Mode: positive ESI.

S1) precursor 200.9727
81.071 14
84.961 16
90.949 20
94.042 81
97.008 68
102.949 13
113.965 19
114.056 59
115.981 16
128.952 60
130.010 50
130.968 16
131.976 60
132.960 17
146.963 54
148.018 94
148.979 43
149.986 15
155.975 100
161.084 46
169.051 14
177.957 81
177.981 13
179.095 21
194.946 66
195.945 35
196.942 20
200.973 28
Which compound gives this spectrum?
Reads as inorganic or metal-containing ion. Confidence 0.80. RT = 0.1 min

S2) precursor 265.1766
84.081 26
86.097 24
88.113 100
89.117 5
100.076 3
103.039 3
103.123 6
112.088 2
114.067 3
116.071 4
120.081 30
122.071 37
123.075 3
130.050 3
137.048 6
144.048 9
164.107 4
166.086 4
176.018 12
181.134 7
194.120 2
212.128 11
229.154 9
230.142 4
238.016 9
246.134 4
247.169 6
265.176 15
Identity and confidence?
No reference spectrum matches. Tentative formulas, best first: C12H21N6O+ (score 0.19, explains 55%). Small ions: 122.071 C6H8N3+, 103.123 C5H15N2+, 88.113 C5H14N+, 86.097 C5H12N+, 84.081 C5H10N+. Possible markers: 86.097 (leucine or isoleucine immonium), 84.081 (lysine or pipecolate immonium). RT = 0.5 min

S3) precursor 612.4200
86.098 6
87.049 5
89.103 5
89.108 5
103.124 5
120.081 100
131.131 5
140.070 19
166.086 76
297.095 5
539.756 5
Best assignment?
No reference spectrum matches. Tentative formulas, best first: C32H58N3O8+ (score 0.12, explains 73%). Small ions: 120.081 C8H10N+, 103.124 C5H15N2+. Possible markers: 120.081 (phenylalanine immonium). RT = 0.5 min

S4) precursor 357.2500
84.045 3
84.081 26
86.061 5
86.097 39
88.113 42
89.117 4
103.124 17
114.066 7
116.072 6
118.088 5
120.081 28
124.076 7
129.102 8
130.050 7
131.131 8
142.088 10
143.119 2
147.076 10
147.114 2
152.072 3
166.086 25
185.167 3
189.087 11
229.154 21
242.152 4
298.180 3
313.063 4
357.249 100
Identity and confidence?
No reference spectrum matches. Formula: undetermined. Small ions: 147.076 C5H11N2O3+, 130.050 C5H8NO3+, 124.076 C7H10NO+, 120.081 C8H10N+, 114.066 C4H8N3O+, 86.097 C5H12N+, 84.081 C5H10N+. Possible markers: 120.081 (phenylalanine immonium), 86.097 (leucine or isoleucine immonium), 84.081 (lysine or pipecolate immonium). RT = 0.6 min

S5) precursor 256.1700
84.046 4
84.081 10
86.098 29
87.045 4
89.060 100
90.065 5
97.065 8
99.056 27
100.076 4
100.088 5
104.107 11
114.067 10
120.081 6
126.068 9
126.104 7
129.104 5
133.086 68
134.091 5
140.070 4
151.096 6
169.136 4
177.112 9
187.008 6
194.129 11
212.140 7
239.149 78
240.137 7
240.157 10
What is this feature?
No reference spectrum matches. Formula: undetermined. Small ions: 120.081 C8H10N+, 104.107 C5H14NO+, 97.065 C6H9O+, 84.081 C5H10N+. RT = 0.6 min

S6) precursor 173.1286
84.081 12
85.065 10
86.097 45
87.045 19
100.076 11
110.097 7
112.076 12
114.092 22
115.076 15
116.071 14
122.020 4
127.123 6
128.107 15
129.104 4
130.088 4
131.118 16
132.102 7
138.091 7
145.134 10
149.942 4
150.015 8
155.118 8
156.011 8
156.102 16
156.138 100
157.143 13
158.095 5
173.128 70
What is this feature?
Ion C8H17N2O2+, likely [M+H]+ of C8H16N2O2; structure open. Confidence 0.91. RT = 0.6 min.
Peak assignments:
84.081 C5H10N+
85.065 C5H9O+
86.097 C5H12N+
87.045 C4H7O2+
100.076 C5H10NO+
110.097 C7H12N+
112.076 C6H10NO+
114.092 C6H12NO+
115.076 C6H11O2+
116.071 C5H10NO2+
127.123 C7H15N2+
128.107 C7H14NO+
131.118 C6H15N2O+
132.102 C6H14NO2+
138.091 C8H12NO+
145.134 C7H17N2O+
155.118 C8H15N2O+
156.102 C8H14NO2+
173.128 C8H17N2O2+ (precursor)
Chance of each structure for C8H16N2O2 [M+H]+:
10% CC(=O)C(=O)NCCCCCN (in silico)
8% N-(5-formamidopentyl)acetamide, CC(=O)NCCCCCNC=O (in silico)
4% N-(4-acetamidobutyl)acetamide, CC(=O)NCCCCNC(C)=O
78% other

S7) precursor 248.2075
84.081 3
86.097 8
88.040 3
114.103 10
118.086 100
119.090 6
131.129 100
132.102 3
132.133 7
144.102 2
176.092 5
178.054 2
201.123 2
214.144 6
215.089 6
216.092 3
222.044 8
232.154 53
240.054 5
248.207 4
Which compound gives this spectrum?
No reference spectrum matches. Formula: undetermined. Small ions: 131.129 C5H15N4+, 114.103 C5H12N3+. RT = 0.6 min

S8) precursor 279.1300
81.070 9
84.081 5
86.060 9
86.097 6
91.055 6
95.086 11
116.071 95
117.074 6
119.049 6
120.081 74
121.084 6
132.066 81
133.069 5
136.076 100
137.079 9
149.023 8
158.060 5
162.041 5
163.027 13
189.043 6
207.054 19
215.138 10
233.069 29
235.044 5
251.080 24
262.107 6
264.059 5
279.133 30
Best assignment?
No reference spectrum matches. Tentative formulas, best first: C9H19N4O6+ (score 0.42, explains 67%). Small ions: 132.066 C5H10NO3+, 120.081 C8H10N+, 116.071 C5H10NO2+, 95.086 C7H11+, 86.097 C5H12N+, 86.060 C4H8NO+. Possible markers: 120.081 (phenylalanine immonium). RT = 0.6 min

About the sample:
Organism or sample type: Homo sapiens
MS platform: Q Exactive
Preparation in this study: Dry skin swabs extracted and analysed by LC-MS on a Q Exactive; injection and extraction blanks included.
Time: 18 days since placement
Clinical group: post rupture
Material: skin swab, left hip (dry swab)
Study: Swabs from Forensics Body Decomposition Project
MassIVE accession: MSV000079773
